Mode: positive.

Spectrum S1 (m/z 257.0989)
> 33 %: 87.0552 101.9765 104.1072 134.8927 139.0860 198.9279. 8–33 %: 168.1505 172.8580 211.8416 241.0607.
Fragments with one fitting formula: 87.0552 C3H7N2O+. Formula: undetermined. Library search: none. Retention 3.1 min.

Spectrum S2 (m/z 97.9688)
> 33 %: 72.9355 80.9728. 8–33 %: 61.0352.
Reads as inorganic or metal-containing ion. This scan alone may not settle the call. Confidence 0.77. Retention 3.1 min.

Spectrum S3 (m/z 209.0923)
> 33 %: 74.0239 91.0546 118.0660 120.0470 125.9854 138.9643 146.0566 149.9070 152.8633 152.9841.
The ion is C10H13N2O3+. Some main peaks are unassigned, so the spectrum may be mixed. Retention 3.3 min.

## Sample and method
Organism or sample type: Homo sapiens
Instrument: 6540 Q-TOF LC/MS
Sample: time: 16 h; treatment: IL-12/IL-18 cytokines; material: MAIT cells (CD161+ TCR Va7.2+), intracellular extract
Study: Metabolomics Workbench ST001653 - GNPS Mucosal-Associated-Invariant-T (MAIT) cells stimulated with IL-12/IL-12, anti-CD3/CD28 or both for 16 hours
